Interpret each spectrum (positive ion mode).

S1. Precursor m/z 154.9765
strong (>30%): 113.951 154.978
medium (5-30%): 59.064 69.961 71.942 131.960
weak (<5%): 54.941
Reads as inorganic or metal-containing ion. Elutes at 1.1 min.

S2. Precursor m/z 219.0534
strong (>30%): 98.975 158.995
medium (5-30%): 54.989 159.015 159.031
Reads as metal adduct ion. Elutes at 1.3 min.

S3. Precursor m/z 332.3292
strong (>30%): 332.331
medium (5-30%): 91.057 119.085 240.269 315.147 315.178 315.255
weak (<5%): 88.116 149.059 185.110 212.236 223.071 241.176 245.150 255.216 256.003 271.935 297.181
Composition C23H42N+; not identified further. This scan alone may not settle the call. Elutes at 1.6 min.

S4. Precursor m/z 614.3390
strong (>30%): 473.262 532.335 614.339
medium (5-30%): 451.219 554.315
Precursor loses C2H4O2 to 554.315. Ranked ion formulas (unconfirmed): C27H52NO14+ 0.30. Elutes at 2.0 min.

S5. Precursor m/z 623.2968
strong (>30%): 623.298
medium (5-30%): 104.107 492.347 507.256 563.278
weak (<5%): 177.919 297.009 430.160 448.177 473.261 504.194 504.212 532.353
Precursor loses C2H4O2 to 563.278. Small ions: 104.107 C5H14NO+. Elutes at 2.0 min.

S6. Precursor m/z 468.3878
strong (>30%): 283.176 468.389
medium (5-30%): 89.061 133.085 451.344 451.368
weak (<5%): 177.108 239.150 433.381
Best ion formula, uncertain: C24H54NO7+. This spectrum alone may not be enough to confirm it. Elutes at 2.4 min.
Assigned peaks: 239.150 = C10H23O6+; 283.176 = C12H27O7+ (loss of C12H27N); 468.389 = C24H54NO7+ (precursor)

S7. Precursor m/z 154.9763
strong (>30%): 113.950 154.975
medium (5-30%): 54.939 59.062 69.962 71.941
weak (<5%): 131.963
Reads as inorganic or metal-containing ion. This scan alone may not settle the call. Elutes at 2.5 min.

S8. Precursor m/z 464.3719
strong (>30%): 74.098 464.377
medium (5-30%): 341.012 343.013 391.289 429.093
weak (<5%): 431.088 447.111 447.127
Small ions: 74.098 C4H12N+. Ranked ion formulas (unconfirmed): C28H50NO4+ 0.15. Elutes at 2.9 min.

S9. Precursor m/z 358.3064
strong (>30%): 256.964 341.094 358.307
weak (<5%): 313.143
Best ion formula, uncertain: C22H41NNaO+. Another ion of the same compound would help confirm this. Elutes at 3.9 min.

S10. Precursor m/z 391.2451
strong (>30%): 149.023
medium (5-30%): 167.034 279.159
Ranked ion formulas (unconfirmed): C23H35O5+ 0.15. Elutes at 4.2 min.

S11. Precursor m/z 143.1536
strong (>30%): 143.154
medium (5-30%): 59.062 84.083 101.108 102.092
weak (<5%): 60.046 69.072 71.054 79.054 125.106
Precursor loses C3H6 to 101.108. Small ions: 101.108 C5H13N2+. Elutes at 4.9 min.

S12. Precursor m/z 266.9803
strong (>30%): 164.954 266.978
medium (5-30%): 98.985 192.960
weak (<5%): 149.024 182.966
Reads as inorganic or metal-containing ion. Elutes at 4.9 min.

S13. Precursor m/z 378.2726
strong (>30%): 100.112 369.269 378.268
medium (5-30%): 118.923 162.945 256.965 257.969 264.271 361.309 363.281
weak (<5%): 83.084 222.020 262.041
Small ions: 100.112 C6H14N+, 83.084 C6H11+. Elutes at 6.3 min.

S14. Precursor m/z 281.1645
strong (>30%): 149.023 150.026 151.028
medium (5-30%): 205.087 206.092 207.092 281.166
Best ion formula, uncertain: C16H23O4+. What was isolated is the M+2 isotope of that ion. Elutes at 6.7 min.

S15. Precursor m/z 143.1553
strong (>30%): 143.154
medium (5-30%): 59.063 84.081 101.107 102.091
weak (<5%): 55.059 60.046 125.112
Likely formula C8H18N2 ([M+H]+, ion C8H19N2+). Elutes at 6.7 min.

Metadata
Organism: Mus musculus
Material: lipid standards
Strain: C57BL/6
Run type: standard
Title: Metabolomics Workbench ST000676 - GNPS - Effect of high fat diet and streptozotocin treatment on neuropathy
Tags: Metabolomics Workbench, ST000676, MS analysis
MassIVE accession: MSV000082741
